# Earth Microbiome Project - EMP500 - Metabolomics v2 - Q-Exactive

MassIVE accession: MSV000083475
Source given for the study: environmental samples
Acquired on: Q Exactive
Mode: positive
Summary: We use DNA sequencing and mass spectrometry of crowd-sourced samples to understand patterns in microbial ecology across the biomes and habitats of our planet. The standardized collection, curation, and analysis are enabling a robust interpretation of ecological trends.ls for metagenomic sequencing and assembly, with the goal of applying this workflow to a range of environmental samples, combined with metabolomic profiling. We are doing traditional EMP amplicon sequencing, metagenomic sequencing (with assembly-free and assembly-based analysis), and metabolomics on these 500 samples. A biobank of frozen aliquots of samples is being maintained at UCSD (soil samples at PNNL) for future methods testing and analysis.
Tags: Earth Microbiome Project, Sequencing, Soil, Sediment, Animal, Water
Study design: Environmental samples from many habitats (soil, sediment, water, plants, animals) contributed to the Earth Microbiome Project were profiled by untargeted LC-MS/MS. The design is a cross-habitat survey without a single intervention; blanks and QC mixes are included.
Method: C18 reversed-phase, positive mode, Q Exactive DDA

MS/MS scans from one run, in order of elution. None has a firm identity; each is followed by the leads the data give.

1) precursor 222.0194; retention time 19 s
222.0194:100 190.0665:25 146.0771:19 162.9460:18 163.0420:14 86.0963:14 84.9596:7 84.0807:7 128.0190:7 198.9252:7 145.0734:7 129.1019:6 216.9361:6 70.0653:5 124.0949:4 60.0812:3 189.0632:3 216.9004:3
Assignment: Tentative composition C5H13KNO4S+. This scan alone may not settle the call.

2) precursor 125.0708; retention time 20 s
125.0707:100[C6H9N2O+ precursor] 97.0759:26[C5H9N2+ (loss of CO)] 56.0499:21[C3H6N+ (loss of C3H3NO)] 96.0680:5 70.0653:1[C4H8N+ (loss of C2HNO)] 97.0476:1
Assignment: C6H9N2O+; most likely C6H8N2O as [M+H]+. No structure assigned. This scan alone may not settle the call.

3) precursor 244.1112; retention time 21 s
141.0479:100[C6H9N2S+ (loss of C4H9NO2)] 200.1212:34[C9H18N3S+ (loss of CO2)] 60.0811:20[C3H10N+ protonated trimethylamine] 126.0244:12[C5H6N2S+•] 244.1111:6[C10H18N3O2S+ precursor] 84.0808:5[C5H10N+ (loss of C5H8N2O2S)]
Assignment: [M+H]+ of C10H17N3O2S, probably S-methyl-ergothioneine, CSc1ncc(CC(C(=O)[O-])[N+](C)(C)C)[nH]1. Class: Carboxylic acids and derivatives.
Possible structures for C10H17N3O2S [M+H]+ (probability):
  S-methyl-ergothioneine, CSc1ncc(CC(C(=O)[O-])[N+](C)(C)C)[nH]1, p=0.81
  other, p=0.19

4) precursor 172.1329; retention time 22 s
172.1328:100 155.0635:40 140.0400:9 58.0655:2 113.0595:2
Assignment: The ion is C9H18NO2+. This scan alone may not settle the call.

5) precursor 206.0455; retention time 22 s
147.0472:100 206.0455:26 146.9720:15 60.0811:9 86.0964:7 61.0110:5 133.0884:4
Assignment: The ion is C5H13NNaO4S+. This scan alone may not settle the call.

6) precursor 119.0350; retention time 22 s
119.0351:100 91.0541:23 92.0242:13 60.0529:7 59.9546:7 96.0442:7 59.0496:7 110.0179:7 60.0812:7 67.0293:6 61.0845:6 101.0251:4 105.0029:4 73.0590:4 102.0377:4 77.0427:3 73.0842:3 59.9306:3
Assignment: Tentative composition C5H3N4+. Another ion of the same compound would help confirm this.

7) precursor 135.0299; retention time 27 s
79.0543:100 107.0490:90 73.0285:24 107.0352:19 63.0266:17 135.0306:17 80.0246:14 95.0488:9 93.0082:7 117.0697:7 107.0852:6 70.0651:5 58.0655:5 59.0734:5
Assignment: The ion is C5H3N4O+. Another ion of the same compound would help confirm this.

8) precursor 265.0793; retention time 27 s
149.0320:100[C5H6N2NaO2+ (loss of C5H8O3)] 265.0792:88[C10H14N2NaO5+ precursor] 86.0965:23[C5H12N+ (loss of C5H2NNaO5)] 70.0653:11[C4H8N+ (loss of C6H6NNaO5)] 84.0808:9[C5H10N+ (loss of C5H4NNaO5)] 139.0360:8[C5H8NaO3+ (loss of C5H6N2O2)] 129.1021:7[C6H13N2O+ (loss of C4HNaO4)] 120.0807:6[C8H10N+ (loss of C2H4NNaO5)] 203.0509:6 72.0809:5[C4H10N+ (loss of C6H4NNaO5)] 110.0708:5
Assignment: [M+Na]+ of C10H14N2O5; probably Thymidine, Cc1cn(C2CC(O)C(CO)O2)c(=O)[nH]c1=O or a near isomer. Class: Pyrimidine nucleosides.
Possible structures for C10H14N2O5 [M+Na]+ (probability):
  Thymidine, Cc1cn(C2CC(O)C(CO)O2)c(=O)[nH]c1=O, p=0.47
  Cc1cn(C2OCC(O)C2CO)c(=O)nc1O, p=0.04
  other, p=0.49

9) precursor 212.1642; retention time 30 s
212.1642:100[C12H22NO2+ precursor] 194.1172:41 108.0806:31[C7H10N+ (loss of C5H12O2)] 126.0911:8[C7H12NO+ (loss of C5H10O)] 166.1224:6[C10H16NO+ (loss of C2H6O)] 98.0963:5[C6H12N+ (loss of C6H10O2)] 176.1067:4 138.1274:4[C9H16N+ (loss of C3H6O2)] 91.0541:4[C7H7+ (loss of C5H15NO2)] 136.0755:3 84.0808:2[C5H10N+ (loss of C7H12O2)] 81.0699:2[C6H9+ (loss of C6H13NO2)]
Assignment: Tentative composition C12H22NO2+.

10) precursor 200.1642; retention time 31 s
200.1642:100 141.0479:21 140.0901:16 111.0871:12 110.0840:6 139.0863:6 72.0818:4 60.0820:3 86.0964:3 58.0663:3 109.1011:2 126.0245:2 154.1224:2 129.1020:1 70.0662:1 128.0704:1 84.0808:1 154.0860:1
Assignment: Tentative composition C11H22NO2+. Possibly formed in the source.

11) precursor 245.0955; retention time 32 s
245.0952:100[C10H17N2O3S+ precursor] 123.0915:34[C7H11N2+ (loss of C3H6O3S)] 185.0741:32[C8H13N2OS+ (loss of C2H4O2)] 86.0965:11[C5H12N+ (loss of C5H5NO3S)] 156.0712:10 141.0479:9[C6H9N2S+ (loss of C4H8O3)] 186.1125:9[C9H16NO3+ (loss of CHNS)] 84.0808:7[C5H10N+ (loss of C5H7NO3S)] 70.0654:6[C4H8N+ (loss of C6H9NO3S)] 181.0971:6[C9H13N2O2+ (loss of CH4OS)] 158.0812:6[C7H12NO3+ (loss of C3H5NS)] 142.0517:5[C9H6N2+•] 102.0913:4[C5H12NO+ (loss of C5H5NO2S)] 60.0812:4[C3H10N+ (loss of C7H7NO3S)] 201.1246:3 116.0706:3[C5H10NO2+ (loss of C5H7NOS)] 120.0807:3[C8H10N+ (loss of C2H7NO3S)] 129.1021:3[C6H13N2O+ (loss of C4H4O2S)]
Assignment: C10H17N2O3S+; most likely C10H16N2O3S as [M+H]+. No structure assigned.

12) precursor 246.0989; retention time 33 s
217.0719:100[C10H9N4O2+ (loss of CH3N)] 246.0984:96[C11H12N5O2+ precursor] 193.0606:47 187.0500:38[C10H7N2O2+ (loss of CH5N3)] 203.0925:31[C10H11N4O+ (loss of HNCO)] 229.0719:28[C11H9N4O2+ (loss of NH3)] 176.0816:20[C9H10N3O+ (loss of C2H2N2O)] 165.0658:13[C8H9N2O2+ (loss of C3H3N3)] 133.0759:8[C8H9N2+ (loss of C3H3N3O2)] 158.0712:8[C9H8N3+ (loss of C2H4N2O2)] 159.0553:7[C9H7N2O+ (loss of C2H5N3O)] 184.0900:6 186.0651:6[C10H8N3O+ (loss of CH4N2O)] 84.0808:6 161.0707:5[C9H9N2O+ (loss of C2H3N3O)] 147.0551:5[C8H7N2O+ (loss of C3H5N3O)] 60.0812:4 70.0654:4[C4H8N+ (loss of C7H4N4O2)]
Assignment: Tentatively N=C1NC(=O)C(=C2CCNC(=O)c3[nH]ccc32)N1 (C11H11N5O2, [M+H]+).
Possible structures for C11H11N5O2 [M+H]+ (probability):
  N=C1NC(=O)C(=C2CCNC(=O)c3[nH]ccc32)N1, p=0.58
  NC1=NC(=C2CNC(=O)c3[nH]ccc3C2)C(=O)N1, p=0.06
  other, p=0.36

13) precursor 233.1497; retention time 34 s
74.0602:100[C3H8NO+ (loss of C7H13NO3)] 86.0964:47[C5H12N+ (loss of C5H9NO4)] 132.1017:27[C6H14NO2+ (loss of C4H7NO2)] 187.1438:18[C9H19N2O2+ (loss of CH2O2)] 56.0499:10[C3H6N+ (loss of C7H15NO4)] 233.1500:8[C10H21N2O4+ precursor] 120.0806:6[C8H10N+ (loss of C2H11NO4)] 215.1386:4[C10H19N2O3+ (loss of H2O)] 58.0656:4[C3H8N+ (loss of C7H13NO4)]
Assignment: C10H21N2O4+; most likely C10H20N2O4 as [M+H]+. No structure assigned. Class: Carboxylic acids and derivatives.
Possible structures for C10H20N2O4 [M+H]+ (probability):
  Threonylleucine, CC(C)CC(NC(=O)C(N)C(C)O)C(=O)O, p=0.30
  Thr-Ile, CCC(C)C(NC(=O)C(N)C(C)O)C(=O)O, p=0.10
  other, p=0.60

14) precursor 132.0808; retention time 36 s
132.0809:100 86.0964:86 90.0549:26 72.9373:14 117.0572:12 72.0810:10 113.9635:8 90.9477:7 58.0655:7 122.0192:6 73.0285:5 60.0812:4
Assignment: The ion is C9H10N+.

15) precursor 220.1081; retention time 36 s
220.1079:100[C11H14N3O2+ precursor] 202.0966:11[C11H12N3O+ (loss of H2O)] 161.0626:5 90.0549:4[C3H8NO2+ (loss of C8H6N2)] 188.0926:3 174.1274:2 174.1023:2[C10H12N3+ (loss of CH2O2)] 85.0648:2[C5H9O+ (loss of C6H5N3O)] 136.0617:2 86.0964:2 60.0811:1[C3H10N+ (loss of C8H4N2O2)] 176.1181:1[C10H14N3+ (loss of CO2)] 72.0810:1[C4H10N+ (loss of C7H4N2O2)] 84.0809:1[C5H10N+ (loss of C6H4N2O2)] 147.1041:1[C10H13N+•] 70.0654:1[C4H8N+ (loss of C7H6N2O2)] 60.0447:1[C2H6NO+ (loss of C9H8N2O)] 202.1226:1
Assignment: C11H14N3O2+; most likely C11H13N3O2 as [M+H]+. No structure assigned.

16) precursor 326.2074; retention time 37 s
70.0654:100[C4H8N+] 213.1231:100[C10H17N2O3+ (loss of C6H11NO)] 183.1490:33[C10H19N2O+ (loss of C6H9NO3)] 211.1438:28[C11H19N2O2+ (loss of C5H9NO2)] 86.0964:26[C5H12N+] 116.0706:21[C5H10NO2+] 136.0618:9 98.0599:7[C5H8NO+] 326.2059:7[C16H28N3O4+ precursor] 120.0807:5[C8H10N+] 126.0548:5[C6H8NO2+] 110.0714:5[C5H8N3+]
Assignment: [M+H]+ of C16H27N3O4; a weak lead is Ile-Pro-Pro, CCC(C)C(N)C(=O)N1CCCC1C(=O)N1CCCC1C(=O)O or something close to it. Class: Polypeptides.
Possible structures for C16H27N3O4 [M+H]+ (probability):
  Ile-Pro-Pro, CCC(C)C(N)C(=O)N1CCCC1C(=O)N1CCCC1C(=O)O, p=0.57
  Leu-Pro-Pro, CC(C)CC(N)C(=O)N1CCCC1C(=O)N1CCCC1C(=O)O, p=0.13
  other, p=0.30

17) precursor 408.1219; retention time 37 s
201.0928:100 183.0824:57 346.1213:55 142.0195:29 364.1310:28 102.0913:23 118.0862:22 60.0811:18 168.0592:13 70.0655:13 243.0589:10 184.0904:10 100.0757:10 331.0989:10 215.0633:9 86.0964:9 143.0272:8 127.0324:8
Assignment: Precursor loses CO2 to 364.1310. Candidate ion formulas, none certain: C18H22N3O6S+ 0.88. The first would be C18H21N3O6S as [M+H]+. Under C18H22N3O6S+: fragment formulas: 364.1310 C17H22N3O4S+, 346.1213 C17H20N3O3S+, 243.0589 C13H11N2OS+, 215.0633 C12H11N2S+, 184.0904 C8H14N3S+, 168.0592 C7H10N3S+, 143.0272 C5H7N2OS+, 127.0324 C5H7N2S+, 118.0862 C5H12NO2+, 102.0913 C5H12NO+, 100.0757 C5H10NO+, 86.0964 C5H12N+, 70.0655 C4H8N+, 60.0811 C3H10N+.

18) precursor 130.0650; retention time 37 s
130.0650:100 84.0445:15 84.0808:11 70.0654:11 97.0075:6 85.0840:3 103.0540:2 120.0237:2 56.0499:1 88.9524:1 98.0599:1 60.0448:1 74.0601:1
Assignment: The ion is C9H8N+.

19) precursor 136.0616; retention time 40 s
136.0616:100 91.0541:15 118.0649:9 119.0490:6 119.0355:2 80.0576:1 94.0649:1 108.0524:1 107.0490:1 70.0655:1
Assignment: The ion is C5H6N5+.

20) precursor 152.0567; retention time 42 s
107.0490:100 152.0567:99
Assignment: The ion is C5H6N5O+.

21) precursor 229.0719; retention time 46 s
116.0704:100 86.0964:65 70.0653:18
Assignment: The ion is C11H9N4O2+. This scan alone may not settle the call.

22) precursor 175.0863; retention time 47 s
157.0759:100[C10H9N2+ (loss of H2O)] 118.0649:76[C8H8N+ (loss of C2H3NO)] 130.0649:43[C9H8N+ (loss of CH3NO)] 70.0653:38[C4H8N+ (loss of C6H3NO)] 158.0598:30[C10H8NO+ (loss of NH3)] 116.0704:25 60.0560:21 175.0866:15[C10H11N2O+ precursor] 130.0972:9 158.0920:8 72.0809:6 115.1308:6 165.0657:4
Assignment: Tentatively 2-amino-1-(1H-indol-3-yl)ethanone, NCC(=O)c1c[nH]c2ccccc12 (C10H10N2O, [M+H]+).
Possible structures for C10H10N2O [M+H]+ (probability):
  2-amino-1-(1H-indol-3-yl)ethanone, NCC(=O)c1c[nH]c2ccccc12, p=0.67
  other, p=0.33

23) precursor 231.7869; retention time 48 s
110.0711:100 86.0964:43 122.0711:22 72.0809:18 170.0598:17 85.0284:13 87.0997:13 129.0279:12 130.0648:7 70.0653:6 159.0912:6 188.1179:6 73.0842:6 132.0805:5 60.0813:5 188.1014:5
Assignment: Unknown.

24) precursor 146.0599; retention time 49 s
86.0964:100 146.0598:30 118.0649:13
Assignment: The ion is C9H8NO+. Possibly formed in the source. Much of the strong signal is not assigned to this ion.

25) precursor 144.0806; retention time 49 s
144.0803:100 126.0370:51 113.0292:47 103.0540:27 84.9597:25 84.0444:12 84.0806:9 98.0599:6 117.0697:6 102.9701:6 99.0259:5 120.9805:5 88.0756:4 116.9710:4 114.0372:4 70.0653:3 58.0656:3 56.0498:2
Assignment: Tentative composition C10H10N+. Possibly formed in the source.
